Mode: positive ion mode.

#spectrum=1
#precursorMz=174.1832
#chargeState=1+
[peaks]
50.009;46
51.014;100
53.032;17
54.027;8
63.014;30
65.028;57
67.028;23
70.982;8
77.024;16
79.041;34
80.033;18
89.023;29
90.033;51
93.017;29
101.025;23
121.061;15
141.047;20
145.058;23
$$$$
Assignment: Ion formula probably C10H24NO+. A better scan would help confirm this. Much of the strong signal is not assigned to this ion. Observed at 82 s.

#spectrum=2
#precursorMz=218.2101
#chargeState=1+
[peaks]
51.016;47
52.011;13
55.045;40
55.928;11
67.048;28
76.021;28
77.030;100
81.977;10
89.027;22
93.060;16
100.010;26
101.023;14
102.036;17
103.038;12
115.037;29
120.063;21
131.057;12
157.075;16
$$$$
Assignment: Ion formula probably C12H28NO2+. A better scan would help confirm this. Much of the strong signal is not assigned to this ion. Observed at 82 s.

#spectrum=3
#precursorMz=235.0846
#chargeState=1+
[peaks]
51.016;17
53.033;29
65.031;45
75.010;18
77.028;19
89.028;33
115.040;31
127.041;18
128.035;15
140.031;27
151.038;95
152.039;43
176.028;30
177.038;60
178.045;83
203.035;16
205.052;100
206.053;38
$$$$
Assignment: Ion formula C15H11N2O+; adduct and structure open. A better scan would help confirm this. Much of the strong signal is not assigned to this ion. Observed at 83 s.

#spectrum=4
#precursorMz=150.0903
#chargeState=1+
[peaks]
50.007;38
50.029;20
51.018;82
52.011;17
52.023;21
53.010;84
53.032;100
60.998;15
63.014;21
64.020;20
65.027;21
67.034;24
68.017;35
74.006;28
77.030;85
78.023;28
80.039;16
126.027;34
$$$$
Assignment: Ion formula probably C9H12NO+. A better scan would help confirm this. Much of the strong signal is not assigned to this ion. Observed at 83 s.

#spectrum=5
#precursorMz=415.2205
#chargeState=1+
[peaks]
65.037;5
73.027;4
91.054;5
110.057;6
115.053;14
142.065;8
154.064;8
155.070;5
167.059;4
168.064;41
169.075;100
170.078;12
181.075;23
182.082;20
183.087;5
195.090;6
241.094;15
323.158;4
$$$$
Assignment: Low-mass fragments fit 142.065 C10H8N+. No formula scored well. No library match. Observed at 84 s.

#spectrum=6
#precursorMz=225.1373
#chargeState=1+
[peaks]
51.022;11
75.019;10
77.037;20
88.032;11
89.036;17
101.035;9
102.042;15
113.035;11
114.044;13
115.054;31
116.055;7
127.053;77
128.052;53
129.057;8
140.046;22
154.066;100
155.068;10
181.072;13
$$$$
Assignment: C15H17N2+; most likely C15H16N2 as [M+H]+. No structure assigned. A better scan would help confirm this. Estimated probability 0.81. Observed at 85 s.
Ranked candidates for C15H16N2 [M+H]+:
  1-butyl-9H-pyrido[3,4-b]indole, CCCCc1nccc2c1[nH]c1ccccc12 16%
  Marinoquinoline B, CC(C)Cc1nc2ccccc2c2cc[nH]c12 8%
  1-(2-methylpropyl)-9H-pyrido[3,4-b]indole, CC(C)Cc1nccc2c1[nH]c1ccccc12 4%
  not listed 72%

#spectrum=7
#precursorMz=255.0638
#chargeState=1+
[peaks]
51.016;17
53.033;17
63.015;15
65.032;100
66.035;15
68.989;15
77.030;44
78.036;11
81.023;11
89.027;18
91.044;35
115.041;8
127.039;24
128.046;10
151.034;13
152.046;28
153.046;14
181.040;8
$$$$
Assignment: Ion formula probably C15H11O4+. A better scan would help confirm this. Much of the strong signal is not assigned to this ion. Observed at 86 s.

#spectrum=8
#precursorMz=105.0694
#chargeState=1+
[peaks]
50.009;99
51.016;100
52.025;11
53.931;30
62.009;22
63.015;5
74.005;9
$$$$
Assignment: Ion formula C8H9+; adduct and structure open. Much of the strong signal is not assigned to this ion. Observed at 86 s.

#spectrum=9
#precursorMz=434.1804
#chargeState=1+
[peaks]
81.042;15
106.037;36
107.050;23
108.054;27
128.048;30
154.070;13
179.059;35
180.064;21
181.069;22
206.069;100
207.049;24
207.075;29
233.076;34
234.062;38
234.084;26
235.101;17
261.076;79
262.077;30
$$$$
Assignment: No formula scored well. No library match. Observed at 90 s.

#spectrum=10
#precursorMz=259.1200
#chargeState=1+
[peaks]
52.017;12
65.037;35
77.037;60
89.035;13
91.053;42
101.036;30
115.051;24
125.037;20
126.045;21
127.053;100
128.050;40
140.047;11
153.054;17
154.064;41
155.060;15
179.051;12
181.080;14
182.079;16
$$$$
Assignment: C18H15N2+; most likely C18H14N2 as [M+H]+. No structure assigned. A better scan would help confirm this. Estimated probability 0.86. Observed at 90 s.
Ranked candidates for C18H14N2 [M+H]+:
  1-benzyl-9H-pyrido[3,4-b]indole, c1ccc(Cc2nccc3c2[nH]c2ccccc23)cc1 7%
  Marinoquinoline C, c1ccc(Cc2nc3ccccc3c3cc[nH]c23)cc1 3%
  not listed 90%

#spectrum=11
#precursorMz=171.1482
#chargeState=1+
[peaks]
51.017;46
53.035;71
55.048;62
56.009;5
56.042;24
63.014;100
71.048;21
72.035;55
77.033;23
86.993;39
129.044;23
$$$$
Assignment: Ion formula C9H19N2O+; adduct and structure open. A better scan would help confirm this. Much of the strong signal is not assigned to this ion. Observed at 90 s.

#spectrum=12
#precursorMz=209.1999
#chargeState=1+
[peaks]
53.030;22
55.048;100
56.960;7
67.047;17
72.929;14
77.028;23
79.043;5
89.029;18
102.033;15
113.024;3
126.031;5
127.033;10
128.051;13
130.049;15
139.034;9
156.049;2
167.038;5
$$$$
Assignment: Ion formula probably C13H25N2+. A better scan would help confirm this. Much of the strong signal is not assigned to this ion. Observed at 91 s.

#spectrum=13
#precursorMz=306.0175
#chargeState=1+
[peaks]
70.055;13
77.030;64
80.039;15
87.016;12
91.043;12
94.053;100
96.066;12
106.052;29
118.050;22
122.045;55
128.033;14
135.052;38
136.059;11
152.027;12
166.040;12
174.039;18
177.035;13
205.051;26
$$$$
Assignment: No formula scored well. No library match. Observed at 92 s.

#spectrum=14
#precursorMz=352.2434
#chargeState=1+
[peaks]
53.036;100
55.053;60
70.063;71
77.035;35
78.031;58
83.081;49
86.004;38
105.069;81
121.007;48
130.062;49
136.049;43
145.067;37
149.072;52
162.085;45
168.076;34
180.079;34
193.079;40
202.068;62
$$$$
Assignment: Low-mass fragments fit 70.063 C4H8N+, 55.053 C4H7+. Often a marker: 70.063 (proline immonium); isomers are possible. No formula scored well. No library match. Observed at 93 s.

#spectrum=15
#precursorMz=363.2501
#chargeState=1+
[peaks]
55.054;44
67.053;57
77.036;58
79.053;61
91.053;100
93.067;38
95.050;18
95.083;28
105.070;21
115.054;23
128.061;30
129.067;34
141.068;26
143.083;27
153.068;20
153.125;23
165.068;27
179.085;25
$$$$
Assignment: Peaks explained: 165.068 C13H9+, 141.068 C11H9+, 91.053 C7H7+, 79.053 C6H7+, 67.053 C5H7+, 55.054 C4H7+. C22H35O4+; most likely C22H34O4 as [M+H]+. No structure assigned. Estimated probability 0.88. Observed at 93 s.

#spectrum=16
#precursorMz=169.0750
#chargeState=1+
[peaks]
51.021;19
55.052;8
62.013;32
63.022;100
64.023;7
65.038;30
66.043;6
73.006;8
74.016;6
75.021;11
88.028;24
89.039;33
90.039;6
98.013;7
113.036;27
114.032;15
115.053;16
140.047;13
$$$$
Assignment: C11H9N2+; most likely C11H8N2 as [M+H]+. No structure assigned. A better scan would help confirm this. Estimated probability 0.93. Observed at 95 s.
Ranked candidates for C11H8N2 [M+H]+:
  Norharman, c1ccc2c(c1)[nH]c1cnccc12 18%
  C1=Cc2c[nH]c3cccc(c23)C=N1 7%
  not listed 75%

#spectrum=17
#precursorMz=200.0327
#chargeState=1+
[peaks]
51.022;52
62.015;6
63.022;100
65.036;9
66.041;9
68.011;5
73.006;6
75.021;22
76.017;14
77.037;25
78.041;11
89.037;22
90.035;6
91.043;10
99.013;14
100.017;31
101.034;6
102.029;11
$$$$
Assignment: C11H6NO3+; most likely C11H5NO3 as [M+H]+. No structure assigned. Estimated probability 0.74. Observed at 95 s.
Ranked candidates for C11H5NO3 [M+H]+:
  benzo[f][1,2]benzoxazole-4,9-dione, O=C1c2ccccc2C(=O)c2oncc21 33%
  benzo[f][1,3]benzoxazole-4,9-dione, O=C1c2ccccc2C(=O)c2ocnc21 11%
  furo[3,2-g]quinoline-4,9-dione, O=C1c2cccnc2C(=O)c2occc21 6%
  not listed 50%

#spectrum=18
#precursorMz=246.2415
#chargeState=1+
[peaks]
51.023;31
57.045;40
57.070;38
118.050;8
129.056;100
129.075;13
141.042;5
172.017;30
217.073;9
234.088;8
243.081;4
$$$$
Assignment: Ion formula C14H32NO2+; adduct and structure open. A better scan would help confirm this. Much of the strong signal is not assigned to this ion. Observed at 99 s.

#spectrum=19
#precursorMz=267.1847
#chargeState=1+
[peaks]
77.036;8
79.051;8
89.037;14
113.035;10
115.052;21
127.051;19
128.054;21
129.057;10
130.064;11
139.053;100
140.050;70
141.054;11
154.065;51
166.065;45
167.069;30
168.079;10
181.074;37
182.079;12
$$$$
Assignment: Probably not a sample metabolite as such: calcium adduct ion, CaC14H29NO+. Estimated probability 0.55. Observed at 102 s.

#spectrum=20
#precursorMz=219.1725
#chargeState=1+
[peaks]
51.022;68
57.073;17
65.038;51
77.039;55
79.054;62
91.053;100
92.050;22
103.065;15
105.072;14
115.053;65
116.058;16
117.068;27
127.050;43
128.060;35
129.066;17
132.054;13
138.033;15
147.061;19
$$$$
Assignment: C15H23O+; most likely C15H22O as [M+H]+. No structure assigned. A better scan would help confirm this. Estimated probability 0.71. Observed at 106 s.

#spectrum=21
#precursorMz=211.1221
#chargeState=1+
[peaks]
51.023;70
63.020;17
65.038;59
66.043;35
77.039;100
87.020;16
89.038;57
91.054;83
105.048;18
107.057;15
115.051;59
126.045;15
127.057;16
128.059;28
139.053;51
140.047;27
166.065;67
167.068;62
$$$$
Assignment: Losses from the precursor: C2H7N to 166.065. Peaks explained: 91.054 C7H7+, 77.039 C6H5+. C14H15N2+; most likely C14H14N2 as [M+H]+. No structure assigned. Estimated probability 0.87. Observed at 107 s.
Ranked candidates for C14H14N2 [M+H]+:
  N,N-diphenylaziridin-1-amine, c1ccc(N(c2ccccc2)N2CC2)cc1 7%
  2-ethenyl-1,1-diphenylhydrazine, C=CNN(c1ccccc1)c1ccccc1 5%
  not listed 88%

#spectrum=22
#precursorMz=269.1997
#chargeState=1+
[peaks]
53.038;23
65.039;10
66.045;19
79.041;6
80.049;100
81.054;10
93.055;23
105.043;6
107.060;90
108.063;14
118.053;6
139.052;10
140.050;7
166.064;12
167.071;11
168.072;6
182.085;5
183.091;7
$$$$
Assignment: Main product ions: 140.050 C10H6N+, 139.052 C11H7+, 107.060 C6H7N2+, 80.049 C5H6N+, 65.039 C5H5+, 53.038 C4H5+. Likely 6PPD, CC(C)CC(C)Nc1ccc(Nc2ccccc2)cc1 (C18H24N2, [M+H]+). Estimated probability 0.89. Observed at 107 s.
Ranked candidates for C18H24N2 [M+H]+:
  6PPD, CC(C)CC(C)Nc1ccc(Nc2ccccc2)cc1 89%
  4-N-hexan-2-yl-1-N-phenylbenzene-1,4-diamine, CCCCC(C)Nc1ccc(Nc2ccccc2)cc1 4%
  not listed 7%

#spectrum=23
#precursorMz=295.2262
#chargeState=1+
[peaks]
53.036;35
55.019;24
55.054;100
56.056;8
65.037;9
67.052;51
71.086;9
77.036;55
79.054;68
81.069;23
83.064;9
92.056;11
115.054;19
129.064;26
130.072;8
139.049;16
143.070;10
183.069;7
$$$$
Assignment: Ion formula probably C18H31O3+. Another ion of the same compound would help confirm this. Estimated probability 0.78. Observed at 110 s.

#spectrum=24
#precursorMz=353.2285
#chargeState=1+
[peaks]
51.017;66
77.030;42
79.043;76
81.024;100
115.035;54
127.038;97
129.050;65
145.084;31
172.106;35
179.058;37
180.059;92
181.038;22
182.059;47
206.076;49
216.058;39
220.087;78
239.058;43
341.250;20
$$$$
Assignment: Ion formula probably C20H33O5+. A better scan would help confirm this. Much of the strong signal is not assigned to this ion. Observed at 111 s.

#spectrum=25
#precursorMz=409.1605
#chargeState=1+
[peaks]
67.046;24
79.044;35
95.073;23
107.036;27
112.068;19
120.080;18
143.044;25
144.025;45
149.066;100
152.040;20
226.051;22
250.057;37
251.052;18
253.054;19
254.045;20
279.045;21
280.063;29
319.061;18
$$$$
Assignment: Low-mass fragments fit 143.044 C5H7N2O3+. No formula scored well. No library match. Observed at 113 s.

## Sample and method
Sample origin: Antarctic bacteria
Acquired on: Agilent QTOF
Project: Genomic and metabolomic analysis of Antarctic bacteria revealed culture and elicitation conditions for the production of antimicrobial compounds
